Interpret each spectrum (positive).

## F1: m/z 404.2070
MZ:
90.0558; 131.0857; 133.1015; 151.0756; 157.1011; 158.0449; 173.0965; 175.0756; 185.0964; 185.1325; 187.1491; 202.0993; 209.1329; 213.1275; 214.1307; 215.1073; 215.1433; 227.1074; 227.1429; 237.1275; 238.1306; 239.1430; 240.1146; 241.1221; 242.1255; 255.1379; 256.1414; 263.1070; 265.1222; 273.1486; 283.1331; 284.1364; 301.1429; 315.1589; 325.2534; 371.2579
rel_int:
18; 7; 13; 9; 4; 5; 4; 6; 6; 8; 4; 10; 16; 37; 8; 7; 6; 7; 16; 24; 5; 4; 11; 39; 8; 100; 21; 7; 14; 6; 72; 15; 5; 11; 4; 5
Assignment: Ion C22H30NO6+, likely [M+H]+ of C22H29NO6; structure open. Confidence 0.87. Retention time: 11.1 min.
Peaks:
  90.0558: C3H8NO2+
  131.0857: C10H11+
  133.1015: C10H13+
  151.0756: C9H11O2+
  157.1011: C12H13+
  158.0449: C6H8NO4+
  175.0756: C11H11O2+
  185.0964: C13H13O+
  185.1325: C14H17+
  187.1491: C14H19+
  209.1329: C16H17+ (loss of C6H13NO6)
  213.1275: C15H17O+ (loss of C7H13NO5)
  215.1073: C14H15O2+ (loss of C8H15NO4)
  215.1433: C15H19O+ (loss of C7H11NO5)
  227.1074: C15H15O2+ (loss of C7H15NO4)
  237.1275: C17H17O+ (loss of C5H13NO5)
  239.1430: C17H19O+ (loss of C5H11NO5)
  240.1146: C16H16O2+•
  241.1221: C16H17O2+ (loss of C6H13NO4)
  255.1379: C17H19O2+ (loss of C5H11NO4)
  273.1486: C17H21O3+ (loss of C5H9NO3)
  283.1331: C18H19O3+ (loss of C4H11NO3)
  315.1589: C19H23O4+ (loss of C3H7NO2)

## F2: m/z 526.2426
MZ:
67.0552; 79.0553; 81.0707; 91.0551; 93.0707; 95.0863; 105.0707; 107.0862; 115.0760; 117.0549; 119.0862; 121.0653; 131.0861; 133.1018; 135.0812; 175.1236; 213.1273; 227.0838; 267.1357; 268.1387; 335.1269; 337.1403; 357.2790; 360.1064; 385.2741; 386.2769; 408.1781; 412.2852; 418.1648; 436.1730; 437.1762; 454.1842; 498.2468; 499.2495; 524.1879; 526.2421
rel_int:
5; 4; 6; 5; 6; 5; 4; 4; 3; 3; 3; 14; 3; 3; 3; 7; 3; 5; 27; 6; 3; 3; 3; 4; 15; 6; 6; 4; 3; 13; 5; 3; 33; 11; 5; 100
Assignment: Tentative composition C27H37NNaO8+. This ion alone may not settle the call. Confidence 0.64. Retention time: 11.2 min.
Peaks:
  67.0552: C5H7+
  79.0553: C6H7+
  81.0707: C6H9+
  91.0551: C7H7+
  93.0707: C7H9+
  95.0863: C7H11+
  105.0707: C8H9+
  107.0862: C8H11+
  115.0760: C6H11O2+
  117.0549: C5H9O3+
  119.0862: C9H11+
  121.0653: C8H9O+
  131.0861: C10H11+
  133.1018: C10H13+
  135.0812: C9H11O+
  213.1273: C15H17O+
  267.1357: C16H20NaO2+
  335.1269: C19H20NaO4+ (loss of C8H17NO4)
  357.2790: C24H37O2+ (loss of C3NNaO6)
  360.1064: C16H19NNaO7+ (loss of C11H18O)
  385.2741: C25H37O3+ (loss of C2NNaO5)
  408.1781: C22H27NNaO5+ (loss of C5H10O3)
  436.1730: C23H27NNaO6+ (loss of C4H10O2)
  454.1842: C23H29NNaO7+ (loss of C4H8O)
  498.2468: C26H37NNaO7+ (loss of CO)
  526.2421: precursor

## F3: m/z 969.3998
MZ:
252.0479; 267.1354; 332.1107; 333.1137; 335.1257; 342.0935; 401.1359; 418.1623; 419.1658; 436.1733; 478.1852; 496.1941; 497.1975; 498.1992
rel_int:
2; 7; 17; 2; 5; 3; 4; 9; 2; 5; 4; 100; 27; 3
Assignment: Tentative composition C50H62N2NaO16+. Confidence 0.85. Retention time: 11.1 min.
Peaks:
  332.1107: C15H19NNaO6+
  436.1733: C23H27NNaO6+
  478.1852: C25H29NNaO7+

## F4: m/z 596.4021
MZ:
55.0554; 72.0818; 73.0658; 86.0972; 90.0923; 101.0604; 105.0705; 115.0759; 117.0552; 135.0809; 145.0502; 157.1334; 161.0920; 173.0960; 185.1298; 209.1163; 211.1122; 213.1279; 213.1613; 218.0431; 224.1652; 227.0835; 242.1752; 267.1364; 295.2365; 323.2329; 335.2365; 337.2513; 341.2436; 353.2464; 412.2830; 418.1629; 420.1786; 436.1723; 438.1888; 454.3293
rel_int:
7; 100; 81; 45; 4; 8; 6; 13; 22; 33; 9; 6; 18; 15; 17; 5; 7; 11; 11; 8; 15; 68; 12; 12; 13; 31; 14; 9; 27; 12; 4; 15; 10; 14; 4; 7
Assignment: Ion C30H54N5O7+, likely [M+H]+ of C30H53N5O7; structure open. Confidence 0.85. Retention time: 11.2 min.
Peaks:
  55.0554: C4H7+
  72.0818: C4H10N+
  73.0658: C4H9O+
  86.0972: C5H12N+
  101.0604: C5H9O2+
  105.0705: C8H9+
  115.0759: C6H11O2+
  117.0552: C5H9O3+
  135.0809: C9H11O+
  145.0502: C6H9O4+
  157.1334: C8H17N2O+
  161.0920: C6H13N2O3+
  173.0960: C12H13O+
  185.1298: C9H17N2O2+
  211.1122: C15H15O+
  213.1279: C15H17O+
  213.1613: C11H21N2O2+
  224.1652: C13H22NO2+
  242.1752: C13H24NO3+
  295.2365: C15H29N5O+•
  337.2513: C19H33N2O3+
  454.3293: C24H44N3O5+ (loss of C6H10N2O2)

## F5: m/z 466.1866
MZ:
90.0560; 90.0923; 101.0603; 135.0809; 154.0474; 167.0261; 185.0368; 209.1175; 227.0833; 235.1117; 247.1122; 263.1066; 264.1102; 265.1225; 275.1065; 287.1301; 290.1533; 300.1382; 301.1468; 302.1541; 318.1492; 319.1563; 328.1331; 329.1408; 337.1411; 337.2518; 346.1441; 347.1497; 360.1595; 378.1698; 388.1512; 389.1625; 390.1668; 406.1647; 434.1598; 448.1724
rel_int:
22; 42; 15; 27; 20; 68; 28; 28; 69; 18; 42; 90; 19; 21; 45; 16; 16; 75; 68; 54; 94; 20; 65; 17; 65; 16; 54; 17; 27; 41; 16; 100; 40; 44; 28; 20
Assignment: Tentative composition C26H28NO7+. This ion alone may not settle the call. Confidence 0.78. Retention time: 11.1 min.
Peaks:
  90.0560: C3H8NO2+
  90.0923: C4H12NO+
  101.0603: C5H9O2+
  135.0809: C9H11O+
  209.1175: C12H17O3+
  235.1117: C17H15O+
  247.1122: C18H15O+
  263.1066: C18H15O2+
  265.1225: C18H17O2+
  275.1065: C19H15O2+ (loss of C7H13NO5)
  287.1301: C17H19O4+ (loss of C9H9NO3)
  290.1533: C17H22O4+•
  300.1382: C21H18NO+ (loss of C5H10O6)
  301.1468: C21H19NO+•
  302.1541: C21H20NO+ (loss of C5H8O6)
  318.1492: C21H20NO2+ (loss of C5H8O5)
  319.1563: C18H23O5+ (loss of C8H5NO2)
  328.1331: C22H18NO2+ (loss of C4H10O5)
  329.1408: C19H21O5+ (loss of C7H7NO2)
  346.1441: C22H20NO3+ (loss of C4H8O4)
  360.1595: C23H22NO3+ (loss of C3H6O4)
  378.1698: C23H24NO4+ (loss of C3H4O3)
  389.1625: C21H25O7+ (loss of C5H3N)
  406.1647: C24H24NO5+ (loss of C2H4O2)
  434.1598: C25H24NO6+ (loss of CH4O)

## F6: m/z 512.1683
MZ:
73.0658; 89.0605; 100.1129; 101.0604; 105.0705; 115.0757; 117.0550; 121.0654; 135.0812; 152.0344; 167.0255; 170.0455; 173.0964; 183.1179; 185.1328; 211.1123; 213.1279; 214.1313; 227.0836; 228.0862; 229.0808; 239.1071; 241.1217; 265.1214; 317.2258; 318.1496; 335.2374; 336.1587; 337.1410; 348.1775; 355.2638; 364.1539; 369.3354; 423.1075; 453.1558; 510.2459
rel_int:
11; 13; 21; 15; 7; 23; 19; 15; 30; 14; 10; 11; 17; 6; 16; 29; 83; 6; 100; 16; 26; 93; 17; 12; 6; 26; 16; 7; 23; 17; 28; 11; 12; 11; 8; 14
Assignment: Tentative composition C25H31KNO8+. This ion alone may not settle the call. Confidence 0.80. Retention time: 11.2 min.
Peaks:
  73.0658: C4H9O+
  89.0605: C4H9O2+
  100.1129: C6H14N+
  101.0604: C5H9O2+
  105.0705: C8H9+
  115.0757: C6H11O2+
  117.0550: C5H9O3+
  121.0654: C8H9O+
  135.0812: C9H11O+
  152.0344: C7H6NO3+
  167.0255: C10H8K+
  170.0455: C7H8NO4+
  173.0964: C12H13O+
  183.1179: C14H15+
  185.1328: C14H17+
  211.1123: C15H15O+
  213.1279: C15H17O+
  227.0836: C13H16KO+
  239.1071: C16H15O2+
  241.1217: C11H22KO3+
  265.1214: C13H22KO3+
  318.1496: C21H20NO2+ (loss of C4H11KO6)
  337.1410: C16H26KO5+ (loss of C9H5NO3)
  364.1539: C17H27KNO5+ (loss of C8H4O3)

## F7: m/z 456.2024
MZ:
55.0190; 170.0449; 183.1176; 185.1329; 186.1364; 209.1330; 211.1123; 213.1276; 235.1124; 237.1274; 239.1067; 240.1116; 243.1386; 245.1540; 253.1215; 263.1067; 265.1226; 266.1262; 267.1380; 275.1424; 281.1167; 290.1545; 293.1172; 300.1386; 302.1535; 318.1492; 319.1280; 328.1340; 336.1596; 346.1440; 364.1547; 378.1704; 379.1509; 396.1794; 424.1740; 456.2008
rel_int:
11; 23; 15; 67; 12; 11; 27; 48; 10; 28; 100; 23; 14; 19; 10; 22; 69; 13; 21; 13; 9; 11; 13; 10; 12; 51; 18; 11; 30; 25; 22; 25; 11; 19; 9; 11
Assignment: Ion C25H30NO7+, likely [M+H]+ of C25H29NO7; structure open. Confidence 0.82. Retention time: 11.2 min.
Peaks:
  55.0190: C3H3O+
  170.0449: C7H8NO4+
  183.1176: C14H15+
  185.1329: C14H17+
  209.1330: C16H17+
  211.1123: C15H15O+
  213.1276: C15H17O+
  235.1124: C17H15O+
  237.1274: C17H17O+
  239.1067: C16H15O2+
  243.1386: C16H19O2+
  245.1540: C16H21O2+
  263.1067: C18H15O2+ (loss of C7H15NO5)
  265.1226: C18H17O2+ (loss of C7H13NO5)
  267.1380: C18H19O2+ (loss of C7H11NO5)
  290.1545: C20H20NO+ (loss of C5H10O6)
  293.1172: C19H17O3+ (loss of C6H13NO4)
  302.1535: C18H22O4+•
  318.1492: C21H20NO2+ (loss of C4H10O5)
  328.1340: C22H18NO2+ (loss of C3H12O5)
  336.1596: C21H22NO3+ (loss of C4H8O4)
  346.1440: C22H20NO3+ (loss of C3H10O4)
  364.1547: C22H22NO4+ (loss of C3H8O3)
  378.1704: C23H24NO4+ (loss of C2H6O3)
  456.2008: precursor

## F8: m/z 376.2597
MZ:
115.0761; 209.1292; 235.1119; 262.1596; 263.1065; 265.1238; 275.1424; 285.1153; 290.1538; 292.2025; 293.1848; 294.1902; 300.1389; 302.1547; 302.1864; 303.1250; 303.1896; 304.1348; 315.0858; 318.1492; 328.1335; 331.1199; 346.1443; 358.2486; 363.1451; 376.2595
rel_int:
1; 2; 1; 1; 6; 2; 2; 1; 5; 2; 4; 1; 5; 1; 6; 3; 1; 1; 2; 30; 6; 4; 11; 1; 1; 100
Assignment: Tentative composition C21H34N3O3+. Retention time: 11.1 min.

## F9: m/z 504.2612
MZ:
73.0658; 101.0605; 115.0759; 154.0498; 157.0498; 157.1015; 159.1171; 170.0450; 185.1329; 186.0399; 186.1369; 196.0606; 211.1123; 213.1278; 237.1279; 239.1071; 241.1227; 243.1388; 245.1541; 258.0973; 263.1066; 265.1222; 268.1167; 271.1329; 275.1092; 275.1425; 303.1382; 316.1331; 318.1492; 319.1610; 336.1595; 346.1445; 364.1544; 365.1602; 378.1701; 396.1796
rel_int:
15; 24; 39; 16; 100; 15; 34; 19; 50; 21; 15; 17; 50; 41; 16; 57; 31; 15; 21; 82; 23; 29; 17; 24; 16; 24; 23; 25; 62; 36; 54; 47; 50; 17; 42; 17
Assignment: Tentative composition C27H38NO8+. This scan alone may not settle the call. Confidence 0.63. Retention time: 11.2 min.
Peaks:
  73.0658: C4H9O+
  101.0605: C5H9O2+
  115.0759: C6H11O2+
  154.0498: C7H8NO3+
  157.0498: C7H9O4+
  157.1015: C12H13+
  159.1171: C12H15+
  170.0450: C7H8NO4+
  185.1329: C14H17+
  186.0399: C7H8NO5+
  196.0606: C9H10NO4+
  211.1123: C15H15O+
  213.1278: C15H17O+
  237.1279: C17H17O+
  239.1071: C16H15O2+
  241.1227: C16H17O2+
  243.1388: C16H19O2+
  245.1541: C16H21O2+
  258.0973: C11H16NO6+
  263.1066: C18H15O2+
  265.1222: C18H17O2+
  271.1329: C17H19O3+
  316.1331: C18H20O5+•
  364.1544: C19H24O7+•
  378.1701: C20H26O7+•
  396.1796: C20H28O8+•

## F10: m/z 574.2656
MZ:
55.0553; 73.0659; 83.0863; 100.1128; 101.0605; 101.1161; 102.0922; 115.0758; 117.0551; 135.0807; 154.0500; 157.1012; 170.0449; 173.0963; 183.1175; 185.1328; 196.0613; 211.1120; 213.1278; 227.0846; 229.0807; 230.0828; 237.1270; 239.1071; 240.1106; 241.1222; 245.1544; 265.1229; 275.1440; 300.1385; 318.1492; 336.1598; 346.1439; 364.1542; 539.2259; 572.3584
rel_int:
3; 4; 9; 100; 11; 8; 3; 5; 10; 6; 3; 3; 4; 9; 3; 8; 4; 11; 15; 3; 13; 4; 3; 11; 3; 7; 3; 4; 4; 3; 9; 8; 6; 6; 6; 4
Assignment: Small ions: 135.0807 C9H11O+, 117.0551 C5H9O3+, 101.0605 C5H9O2+, 100.1128 C6H14N+, 83.0863 C6H11+. Ranked ion formulas (unconfirmed): C30H40NO10+, score 0.22. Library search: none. Retention time: 11.1 min.

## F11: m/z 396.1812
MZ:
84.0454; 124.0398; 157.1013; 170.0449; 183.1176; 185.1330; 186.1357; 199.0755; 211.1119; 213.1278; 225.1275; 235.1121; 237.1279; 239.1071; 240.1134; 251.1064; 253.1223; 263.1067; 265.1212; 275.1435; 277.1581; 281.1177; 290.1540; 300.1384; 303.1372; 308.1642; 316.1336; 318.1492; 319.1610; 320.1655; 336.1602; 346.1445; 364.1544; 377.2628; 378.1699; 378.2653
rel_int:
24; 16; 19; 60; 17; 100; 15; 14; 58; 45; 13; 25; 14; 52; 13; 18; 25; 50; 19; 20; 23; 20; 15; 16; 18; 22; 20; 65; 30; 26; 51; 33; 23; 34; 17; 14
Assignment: Ion C23H26NO5+, likely [M+H]+ of C23H25NO5; structure open. Confidence 0.81. Retention time: 11.2 min.
Peaks:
  84.0454: C4H6NO+
  124.0398: C6H6NO2+
  157.1013: C12H13+
  170.0449: C7H8NO4+
  183.1176: C14H15+
  185.1330: C14H17+
  199.0755: C13H11O2+ (loss of C10H15NO3)
  211.1119: C15H15O+ (loss of C8H11NO4)
  213.1278: C15H17O+ (loss of C8H9NO4)
  225.1275: C16H17O+ (loss of C7H9NO4)
  235.1121: C17H15O+ (loss of C6H11NO4)
  237.1279: C17H17O+ (loss of C6H9NO4)
  239.1071: C16H15O2+ (loss of C7H11NO3)
  253.1223: C17H17O2+ (loss of C6H9NO3)
  263.1067: C18H15O2+ (loss of C5H11NO3)
  275.1435: C20H19O+ (loss of C3H7NO4)
  281.1177: C18H17O3+ (loss of C5H9NO2)
  290.1540: C20H20NO+ (loss of C3H6O4)
  300.1384: C21H18NO+ (loss of C2H8O4)
  316.1336: C21H18NO2+ (loss of C2H8O3)
  318.1492: C21H20NO2+ (loss of C2H6O3)
  320.1655: C21H22NO2+ (loss of C2H4O3)
  336.1602: C21H22NO3+ (loss of C2H4O2)
  346.1445: C22H20NO3+ (loss of CH6O2)
  364.1544: C22H22NO4+ (loss of CH4O)
  378.1699: C23H24NO4+ (loss of H2O)

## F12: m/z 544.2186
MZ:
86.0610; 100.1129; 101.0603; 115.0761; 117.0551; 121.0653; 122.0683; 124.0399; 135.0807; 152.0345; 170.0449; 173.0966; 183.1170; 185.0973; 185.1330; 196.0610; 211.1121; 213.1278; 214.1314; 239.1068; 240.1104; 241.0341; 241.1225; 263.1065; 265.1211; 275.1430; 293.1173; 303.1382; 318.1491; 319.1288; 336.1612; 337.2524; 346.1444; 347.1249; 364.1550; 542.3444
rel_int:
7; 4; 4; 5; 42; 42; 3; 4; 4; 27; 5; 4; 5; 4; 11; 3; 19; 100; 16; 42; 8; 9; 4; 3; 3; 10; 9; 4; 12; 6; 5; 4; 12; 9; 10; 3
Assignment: Small ions: 121.0653 C8H9O+, 117.0551 C5H9O3+, 86.0610 C4H8NO+. No confident formula. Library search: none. Retention time: 11.2 min.

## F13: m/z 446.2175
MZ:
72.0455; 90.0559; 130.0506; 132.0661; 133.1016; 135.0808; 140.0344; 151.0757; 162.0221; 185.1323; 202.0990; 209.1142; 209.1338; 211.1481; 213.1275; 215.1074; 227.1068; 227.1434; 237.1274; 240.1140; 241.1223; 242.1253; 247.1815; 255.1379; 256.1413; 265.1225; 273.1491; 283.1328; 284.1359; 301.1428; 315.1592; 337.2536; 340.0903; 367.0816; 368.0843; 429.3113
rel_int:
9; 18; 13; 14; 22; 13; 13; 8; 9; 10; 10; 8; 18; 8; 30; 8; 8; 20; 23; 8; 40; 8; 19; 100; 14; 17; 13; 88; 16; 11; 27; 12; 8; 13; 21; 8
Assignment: Tentative composition C24H32NO7+. Confidence 0.79. Retention time: 11.1 min.
Peaks:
  72.0455: C3H6NO+
  90.0559: C3H8NO2+
  130.0506: C5H8NO3+
  132.0661: C5H10NO3+
  133.1016: C10H13+
  135.0808: C9H11O+
  140.0344: C6H6NO3+
  151.0757: C9H11O2+
  185.1323: C14H17+
  202.0990: C13H14O2+•
  209.1338: C16H17+
  211.1481: C16H19+
  213.1275: C15H17O+
  215.1074: C14H15O2+
  227.1068: C15H15O2+
  227.1434: C16H19O+
  237.1274: C17H17O+
  241.1223: C16H17O2+
  255.1379: C17H19O2+ (loss of C7H13NO5)
  265.1225: C18H17O2+ (loss of C6H15NO5)
  273.1491: C17H21O3+ (loss of C7H11NO4)
  283.1328: C18H19O3+ (loss of C6H13NO4)
  315.1592: C19H23O4+ (loss of C5H9NO3)

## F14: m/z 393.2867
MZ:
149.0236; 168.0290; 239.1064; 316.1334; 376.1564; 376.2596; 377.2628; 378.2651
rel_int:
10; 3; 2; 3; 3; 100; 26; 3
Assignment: Tentative composition C21H37N4O3+. Confidence 0.64. Retention time: 11.2 min.
Chance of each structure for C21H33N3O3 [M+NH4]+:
  CC(C)(C)C(=O)Nc1cc(NC(=O)C(C)(C)C)cc(NC(=O)C(C)(C)C)c1, p=25%
  other, p=75%
Peaks:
  149.0236: C8H5O3+
  376.2596: C21H34N3O3+ (loss of NH3)

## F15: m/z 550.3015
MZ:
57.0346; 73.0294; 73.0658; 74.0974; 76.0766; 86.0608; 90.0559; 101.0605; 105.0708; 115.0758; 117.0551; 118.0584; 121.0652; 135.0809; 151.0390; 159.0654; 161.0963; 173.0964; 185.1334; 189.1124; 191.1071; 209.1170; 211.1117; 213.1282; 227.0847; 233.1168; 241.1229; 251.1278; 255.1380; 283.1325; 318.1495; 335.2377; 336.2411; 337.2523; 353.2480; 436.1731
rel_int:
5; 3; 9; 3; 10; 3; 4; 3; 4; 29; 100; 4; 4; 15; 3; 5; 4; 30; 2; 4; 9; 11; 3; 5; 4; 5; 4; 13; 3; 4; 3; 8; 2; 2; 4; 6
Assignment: Tentative composition C29H44NO9+. Confidence 0.61. Retention time: 11.1 min.
Peaks:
  57.0346: C3H5O+
  73.0658: C4H9O+
  105.0708: C8H9+
  115.0758: C6H11O2+
  117.0551: C5H9O3+
  135.0809: C9H11O+
  159.0654: C7H11O4+
  173.0964: C12H13O+
  191.1071: C12H15O2+
  213.1282: C15H17O+
  241.1229: C16H17O2+
  251.1278: C14H19O4+
  335.2377: C24H31O+

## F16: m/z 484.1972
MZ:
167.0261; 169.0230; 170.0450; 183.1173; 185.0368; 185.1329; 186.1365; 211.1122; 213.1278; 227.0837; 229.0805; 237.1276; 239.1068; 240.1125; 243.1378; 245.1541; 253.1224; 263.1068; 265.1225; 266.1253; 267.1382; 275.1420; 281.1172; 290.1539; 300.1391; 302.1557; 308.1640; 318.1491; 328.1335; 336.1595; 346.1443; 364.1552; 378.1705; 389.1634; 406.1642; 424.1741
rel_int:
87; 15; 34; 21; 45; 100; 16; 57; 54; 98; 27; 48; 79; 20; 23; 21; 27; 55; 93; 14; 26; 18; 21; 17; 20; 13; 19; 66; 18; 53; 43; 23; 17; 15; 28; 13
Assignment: Ion C26H30NO8+, likely [M+H]+ of C26H29NO8; structure open. Confidence 0.87. Retention time: 11.2 min.
Peaks:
  170.0450: C7H8NO4+
  183.1173: C14H15+
  185.1329: C14H17+
  211.1122: C15H15O+
  213.1278: C15H17O+
  237.1276: C17H17O+
  239.1068: C16H15O2+
  243.1378: C16H19O2+
  245.1541: C16H21O2+
  253.1224: C17H17O2+
  263.1068: C18H15O2+
  265.1225: C18H17O2+
  267.1382: C18H19O2+
  281.1172: C18H17O3+
  290.1539: C20H20NO+ (loss of C6H10O7)
  300.1391: C21H18NO+ (loss of C5H12O7)
  302.1557: C21H20NO+ (loss of C5H10O7)
  308.1640: C17H24O5+•
  318.1491: C21H20NO2+ (loss of C5H10O6)
  336.1595: C21H22NO3+ (loss of C5H8O5)
  346.1443: C22H20NO3+ (loss of C4H10O5)
  364.1552: C22H22NO4+ (loss of C4H8O4)
  378.1705: C23H24NO4+ (loss of C3H6O4)
  389.1634: C24H23NO4+•
  406.1642: C21H26O8+•

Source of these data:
Sample origin: Fusarium fujikuroi
Instrument: Q Exactive
Medium: low-nitrogen ICI medium (6 mM NH4NO3)
Treatment: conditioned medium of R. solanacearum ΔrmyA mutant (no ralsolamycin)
Material: culture extract
Dataset: Fusarium
